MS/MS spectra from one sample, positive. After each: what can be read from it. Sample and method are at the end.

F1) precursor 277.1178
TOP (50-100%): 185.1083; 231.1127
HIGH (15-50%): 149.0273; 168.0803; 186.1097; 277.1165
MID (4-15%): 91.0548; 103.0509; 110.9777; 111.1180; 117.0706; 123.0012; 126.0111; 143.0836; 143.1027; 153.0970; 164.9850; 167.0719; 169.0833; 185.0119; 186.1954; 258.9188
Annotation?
Best ion formula, uncertain: C14H17N2O4+. Confidence 0.54. tR 60 s.
Fragment ions: 277.1165: C14H17N2O4+ precursor; 231.1127: C13H15N2O2+; 185.1083: C12H13N2+; 168.0803: C12H10N+; 167.0719: C9H11O3+; 117.0706: C9H9+; 103.0509: C3H7N2O2+; 91.0548: C7H7+

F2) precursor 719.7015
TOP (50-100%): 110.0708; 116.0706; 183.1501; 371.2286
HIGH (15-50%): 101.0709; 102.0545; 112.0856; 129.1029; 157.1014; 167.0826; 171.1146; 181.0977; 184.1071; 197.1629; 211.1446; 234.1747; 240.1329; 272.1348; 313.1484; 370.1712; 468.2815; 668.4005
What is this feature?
Low-mass fragments fit 116.0706 C5H10NO2+, 102.0545 C4H8NO2+, 101.0709 C4H9N2O+. No confident formula. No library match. tR 205 s.

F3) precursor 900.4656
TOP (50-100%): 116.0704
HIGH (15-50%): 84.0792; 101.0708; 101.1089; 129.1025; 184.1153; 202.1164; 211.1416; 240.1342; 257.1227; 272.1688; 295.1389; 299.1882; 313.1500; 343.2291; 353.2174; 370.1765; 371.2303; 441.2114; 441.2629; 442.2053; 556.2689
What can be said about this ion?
Low-mass fragments fit 116.0704 C5H10NO2+, 101.1089 C5H13N2+, 101.0708 C4H9N2O+. No confident formula. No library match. tR 206 s.

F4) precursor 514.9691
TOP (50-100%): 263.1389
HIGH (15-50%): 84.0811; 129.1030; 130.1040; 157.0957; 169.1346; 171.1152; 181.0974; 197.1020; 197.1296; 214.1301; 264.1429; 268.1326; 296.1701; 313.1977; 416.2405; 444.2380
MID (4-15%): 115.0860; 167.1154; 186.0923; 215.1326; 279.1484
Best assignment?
Low-mass fragments fit 115.0860 C5H11N2O+, 84.0811 C5H10N+. No confident formula. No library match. tR 230 s.

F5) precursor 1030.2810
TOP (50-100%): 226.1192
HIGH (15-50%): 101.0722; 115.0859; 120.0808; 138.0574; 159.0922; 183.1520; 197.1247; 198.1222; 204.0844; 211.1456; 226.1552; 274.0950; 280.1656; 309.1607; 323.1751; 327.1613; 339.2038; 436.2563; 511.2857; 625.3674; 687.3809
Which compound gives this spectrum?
Low-mass fragments fit 115.0859 C5H11N2O+, 101.0722 C4H9N2O+. No confident formula. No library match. tR 294 s.

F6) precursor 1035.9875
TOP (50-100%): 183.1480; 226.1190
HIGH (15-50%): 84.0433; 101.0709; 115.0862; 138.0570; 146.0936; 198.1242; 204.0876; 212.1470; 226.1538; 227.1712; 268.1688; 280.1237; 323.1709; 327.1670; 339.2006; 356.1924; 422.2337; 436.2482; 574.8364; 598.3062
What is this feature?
Low-mass fragments fit 115.0862 C5H11N2O+, 101.0709 C4H9N2O+. No confident formula. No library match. tR 296 s.

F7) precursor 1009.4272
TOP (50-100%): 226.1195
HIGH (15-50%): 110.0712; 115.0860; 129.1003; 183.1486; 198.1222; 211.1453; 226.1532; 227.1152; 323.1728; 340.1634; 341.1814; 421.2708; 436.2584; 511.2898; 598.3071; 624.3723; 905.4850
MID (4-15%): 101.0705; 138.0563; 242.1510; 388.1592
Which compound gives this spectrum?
Low-mass fragments fit 115.0860 C5H11N2O+, 101.0705 C4H9N2O+. No confident formula. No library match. tR 300 s.

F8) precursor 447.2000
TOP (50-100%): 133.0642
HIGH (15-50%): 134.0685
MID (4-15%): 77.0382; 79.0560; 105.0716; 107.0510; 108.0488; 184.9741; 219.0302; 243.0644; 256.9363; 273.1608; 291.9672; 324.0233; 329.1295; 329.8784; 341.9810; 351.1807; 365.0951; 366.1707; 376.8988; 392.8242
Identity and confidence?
Best ion formula, uncertain: C24H31O8+. A better scan would help confirm this. Confidence 0.80. tR 313 s.
Fragment ions: 351.1807: C19H27O6+; 243.0644: C14H11O4+; 219.0302: C11H7O5+; 133.0642: C9H9O+; 107.0510: C7H7O+; 105.0716: C8H9+; 79.0560: C6H7+; 77.0382: C6H5+

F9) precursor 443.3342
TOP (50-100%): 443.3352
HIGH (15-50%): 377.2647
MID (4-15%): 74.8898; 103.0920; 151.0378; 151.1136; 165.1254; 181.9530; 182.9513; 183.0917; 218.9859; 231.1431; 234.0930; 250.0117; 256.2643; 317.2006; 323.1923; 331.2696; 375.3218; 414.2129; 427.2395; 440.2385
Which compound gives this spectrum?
Low-mass fragments fit 151.1136 C10H15O+. No confident formula. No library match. tR 466 s.

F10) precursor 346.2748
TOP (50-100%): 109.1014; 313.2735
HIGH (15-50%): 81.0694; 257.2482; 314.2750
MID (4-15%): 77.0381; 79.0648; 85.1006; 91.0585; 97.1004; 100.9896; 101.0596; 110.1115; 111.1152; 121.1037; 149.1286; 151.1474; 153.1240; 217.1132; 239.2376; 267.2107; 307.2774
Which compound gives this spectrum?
Best ion formula, uncertain: C22H36NO2+. This ion alone may not settle the call. tR 488 s.

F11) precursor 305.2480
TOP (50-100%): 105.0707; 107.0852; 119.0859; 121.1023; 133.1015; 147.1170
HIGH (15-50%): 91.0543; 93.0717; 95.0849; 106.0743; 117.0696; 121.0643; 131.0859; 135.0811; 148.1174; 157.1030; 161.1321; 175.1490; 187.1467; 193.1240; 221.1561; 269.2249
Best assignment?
Tentatively the lipid FA 20:4 (C20H32O2, [M+H]+). Confidence 0.60. tR 492 s.
Fragment ions: 269.2249: C20H29+; 221.1561: C14H21O2+; 193.1240: C12H17O2+; 187.1467: C14H19+; 175.1490: C13H19+; 161.1321: C12H17+; 157.1030: C12H13+; 147.1170: C11H15+; 135.0811: C9H11O+; 133.1015: C10H13+; 131.0859: C10H11+; 121.1023: C9H13+; 121.0643: C8H9O+; 119.0859: C9H11+; 117.0696: C9H9+; 107.0852: C8H11+; 105.0707: C8H9+; 95.0849: C7H11+; 93.0717: C7H9+; 91.0543: C7H7+

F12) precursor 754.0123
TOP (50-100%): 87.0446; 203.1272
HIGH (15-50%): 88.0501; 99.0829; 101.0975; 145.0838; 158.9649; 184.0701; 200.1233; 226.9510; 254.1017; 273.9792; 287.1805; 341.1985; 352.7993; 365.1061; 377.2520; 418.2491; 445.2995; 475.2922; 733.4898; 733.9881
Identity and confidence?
Low-mass fragments fit 101.0975 C6H13O+, 87.0446 C4H7O2+. No confident formula. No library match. tR 589 s.

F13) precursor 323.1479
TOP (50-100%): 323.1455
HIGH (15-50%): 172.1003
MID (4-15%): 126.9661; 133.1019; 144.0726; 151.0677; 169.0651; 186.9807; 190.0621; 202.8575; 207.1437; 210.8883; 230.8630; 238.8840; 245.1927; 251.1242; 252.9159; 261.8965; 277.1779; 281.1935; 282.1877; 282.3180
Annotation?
Low-mass fragments fit 133.1019 C10H13+. No confident formula. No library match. tR 792 s.

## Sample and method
Organism or sample type: Homo sapiens
Instrument: maXis
Run details: method: RPLC positive mode, maXis impact HD; material: breast milk
Dataset: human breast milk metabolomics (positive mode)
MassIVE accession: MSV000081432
